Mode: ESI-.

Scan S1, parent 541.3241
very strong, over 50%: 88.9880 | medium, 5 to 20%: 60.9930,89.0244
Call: Fragments with one fitting formula: 89.0244 C3H5O3-. Tentative formulas, best first: C26H45N4O8- (score 0.13, explains 75%). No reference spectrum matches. Collision energy 27.5.

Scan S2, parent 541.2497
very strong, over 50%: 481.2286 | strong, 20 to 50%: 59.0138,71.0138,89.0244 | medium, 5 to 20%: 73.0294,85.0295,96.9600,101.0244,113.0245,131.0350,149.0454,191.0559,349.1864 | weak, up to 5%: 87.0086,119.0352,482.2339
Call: Ion formula C23H41O14-; adduct and structure open. Collision energy 27.5.
Peak formulas, by exact mass: 59.0138 C2H3O2- | 71.0138 C3H3O2- | 73.0294 C3H5O2- | 85.0295 C4H5O2- | 87.0086 C3H3O3- | 89.0244 C3H5O3- | 101.0244 C4H5O3- | 113.0245 C5H5O3- | 119.0352 C4H7O4- | 131.0350 C5H7O4- | 149.0454 C5H9O5- | 191.0559 C7H11O6-

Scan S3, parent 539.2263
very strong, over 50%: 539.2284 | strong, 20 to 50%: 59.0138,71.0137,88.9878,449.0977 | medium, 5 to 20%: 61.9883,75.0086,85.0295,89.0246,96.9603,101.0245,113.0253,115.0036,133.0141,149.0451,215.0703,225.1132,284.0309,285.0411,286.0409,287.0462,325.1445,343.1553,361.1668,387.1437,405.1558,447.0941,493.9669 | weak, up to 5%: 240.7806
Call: Fragments with one fitting formula: 115.0036 C4H3O4-, 113.0253 C5H5O3-, 101.0245 C4H5O3-, 89.0246 C3H5O3-, 85.0295 C4H5O2-, 75.0086 C2H3O3-, 71.0137 C3H3O2-, 59.0138 C2H3O2-. No formula scored well. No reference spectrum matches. Collision energy 27.5.

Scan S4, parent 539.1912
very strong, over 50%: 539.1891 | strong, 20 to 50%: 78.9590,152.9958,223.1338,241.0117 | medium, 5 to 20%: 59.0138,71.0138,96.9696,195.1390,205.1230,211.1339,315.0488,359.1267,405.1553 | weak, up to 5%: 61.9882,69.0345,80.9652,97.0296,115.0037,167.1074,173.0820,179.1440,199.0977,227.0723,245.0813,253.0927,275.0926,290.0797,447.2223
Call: Fragments with one fitting formula: 97.0296 C5H5O2-, 71.0138 C3H3O2-, 59.0138 C2H3O2-. No formula scored well. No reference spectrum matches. Collision energy 27.5.

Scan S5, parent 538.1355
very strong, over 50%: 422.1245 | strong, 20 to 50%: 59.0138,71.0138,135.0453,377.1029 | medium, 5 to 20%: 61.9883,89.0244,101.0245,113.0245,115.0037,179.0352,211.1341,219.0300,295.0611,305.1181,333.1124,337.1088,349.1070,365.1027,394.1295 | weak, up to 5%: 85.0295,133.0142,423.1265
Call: Fragments with one fitting formula: 115.0037 C4H3O4-, 113.0245 C5H5O3-, 101.0245 C4H5O3-, 89.0244 C3H5O3-, 71.0138 C3H3O2-, 59.0138 C2H3O2-. No formula scored well. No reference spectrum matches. Collision energy 27.5.

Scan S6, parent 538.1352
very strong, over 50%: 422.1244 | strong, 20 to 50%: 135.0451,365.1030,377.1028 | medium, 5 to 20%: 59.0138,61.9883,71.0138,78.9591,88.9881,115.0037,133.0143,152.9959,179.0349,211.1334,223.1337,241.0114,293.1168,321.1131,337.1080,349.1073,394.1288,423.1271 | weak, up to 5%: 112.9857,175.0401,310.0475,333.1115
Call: Fragments with one fitting formula: 115.0037 C4H3O4-, 71.0138 C3H3O2-, 59.0138 C2H3O2-. No formula scored well. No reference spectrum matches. Collision energy 27.5.

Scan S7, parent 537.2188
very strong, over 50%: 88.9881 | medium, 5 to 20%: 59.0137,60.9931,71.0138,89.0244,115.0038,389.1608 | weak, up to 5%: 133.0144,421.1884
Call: Fragments with one fitting formula: 115.0038 C4H3O4-, 89.0244 C3H5O3-, 71.0138 C3H3O2-, 59.0137 C2H3O2-. No formula scored well. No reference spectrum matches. Collision energy 27.5.

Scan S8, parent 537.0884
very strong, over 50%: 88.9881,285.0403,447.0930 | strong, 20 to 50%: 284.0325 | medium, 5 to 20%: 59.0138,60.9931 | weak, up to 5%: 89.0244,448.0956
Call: Best ion formula, uncertain: C23H21O15-. Collision energy 27.5.

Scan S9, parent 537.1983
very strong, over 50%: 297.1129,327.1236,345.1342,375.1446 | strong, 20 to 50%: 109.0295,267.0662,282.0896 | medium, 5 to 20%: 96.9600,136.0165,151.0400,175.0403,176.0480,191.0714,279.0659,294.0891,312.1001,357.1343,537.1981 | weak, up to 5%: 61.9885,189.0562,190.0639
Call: Ion formula C26H33O12-; adduct and structure open. Collision energy 27.5.

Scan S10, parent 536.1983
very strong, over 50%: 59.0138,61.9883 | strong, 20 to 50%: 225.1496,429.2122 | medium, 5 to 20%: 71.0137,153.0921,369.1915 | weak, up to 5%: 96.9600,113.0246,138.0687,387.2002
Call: Fragments with one fitting formula: 71.0137 C3H3O2-, 59.0138 C2H3O2-. No formula scored well. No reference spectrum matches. Collision energy 27.5.

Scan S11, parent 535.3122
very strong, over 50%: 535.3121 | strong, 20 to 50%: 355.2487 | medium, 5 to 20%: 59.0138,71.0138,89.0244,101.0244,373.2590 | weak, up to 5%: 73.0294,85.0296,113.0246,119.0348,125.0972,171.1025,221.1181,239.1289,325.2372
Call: Ion C26H47O11-, likely [M-H]- of C26H48O11; structure open. Collision energy 27.5.
Peak formulas, by exact mass: 59.0138 C2H3O2- | 71.0138 C3H3O2- | 73.0294 C3H5O2- | 85.0296 C4H5O2- | 89.0244 C3H5O3- | 101.0244 C4H5O3- | 113.0246 C5H5O3- | 119.0348 C4H7O4- | 125.0972 C8H13O- | 171.1025 C9H15O3- | 221.1181 C13H17O3- | 239.1289 C13H19O4- | 535.3121 C26H47O11- precursor

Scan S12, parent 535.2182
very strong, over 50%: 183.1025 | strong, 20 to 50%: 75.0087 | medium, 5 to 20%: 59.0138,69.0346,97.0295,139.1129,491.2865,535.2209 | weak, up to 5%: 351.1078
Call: Best ion formula, uncertain: C27H35O11-. Collision energy 27.5.
Peak formulas, by exact mass: 59.0138 C2H3O2- | 69.0346 C4H5O- | 75.0087 C2H3O3- | 97.0295 C5H5O2- | 139.1129 C9H15O- | 183.1025 C10H15O3- | 535.2209 C27H35O11- precursor

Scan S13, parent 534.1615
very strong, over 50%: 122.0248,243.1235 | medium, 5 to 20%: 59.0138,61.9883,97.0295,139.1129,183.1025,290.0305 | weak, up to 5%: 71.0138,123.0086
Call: Fragments with one fitting formula: 139.1129 C9H15O-, 122.0248 C6H4NO2-, 97.0295 C5H5O2-, 59.0138 C2H3O2-. No formula scored well. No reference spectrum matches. Collision energy 27.5.

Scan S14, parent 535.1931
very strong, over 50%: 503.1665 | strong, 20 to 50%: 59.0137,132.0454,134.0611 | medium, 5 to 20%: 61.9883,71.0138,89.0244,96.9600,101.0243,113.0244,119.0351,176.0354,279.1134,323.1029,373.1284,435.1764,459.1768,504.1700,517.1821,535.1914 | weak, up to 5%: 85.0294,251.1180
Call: Ion C25H31N2O11-, likely [M-H]- of C25H32N2O11; structure open. Collision energy 27.5.
Peak formulas, by exact mass: 59.0137 C2H3O2- | 71.0138 C3H3O2- | 85.0294 C4H5O2- | 89.0244 C3H5O3- | 101.0243 C4H5O3- | 113.0244 C5H5O3- | 119.0351 C4H7O4- | 132.0454 C8H6NO- | 134.0611 C8H8NO- | 176.0354 C9H6NO3- | 535.1914 C25H31N2O11- precursor

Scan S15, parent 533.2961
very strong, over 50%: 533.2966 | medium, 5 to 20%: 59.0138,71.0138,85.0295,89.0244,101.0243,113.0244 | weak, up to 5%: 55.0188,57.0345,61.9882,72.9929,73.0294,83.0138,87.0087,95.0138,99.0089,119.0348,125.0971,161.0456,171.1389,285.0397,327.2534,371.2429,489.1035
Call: Ion C26H45O11-, likely [M-H]- of C26H46O11; structure open. Collision energy 27.5.
Peak formulas, by exact mass: 55.0188 C3H3O- | 57.0345 C3H5O- | 59.0138 C2H3O2- | 71.0138 C3H3O2- | 72.9929 C2HO3- | 73.0294 C3H5O2- | 83.0138 C4H3O2- | 85.0295 C4H5O2- | 87.0087 C3H3O3- | 89.0244 C3H5O3- | 95.0138 C5H3O2- | 99.0089 C4H3O3- | 101.0243 C4H5O3- | 113.0244 C5H5O3- | 119.0348 C4H7O4- | 125.0971 C8H13O- | 161.0456 C6H9O5- | 171.1389 C10H19O2- | 533.2966 C26H45O11- precursor

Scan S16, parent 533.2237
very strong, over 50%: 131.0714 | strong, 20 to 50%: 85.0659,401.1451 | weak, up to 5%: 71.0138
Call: Best ion formula, uncertain: C24H37O13-. Collision energy 27.5.
Peak formulas, by exact mass: 71.0138 C3H3O2- | 85.0659 C5H9O- | 131.0714 C6H11O3-

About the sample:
Species named by the depositors: Boehmeria nivea
Mass spectrometer: Q Exactive
Data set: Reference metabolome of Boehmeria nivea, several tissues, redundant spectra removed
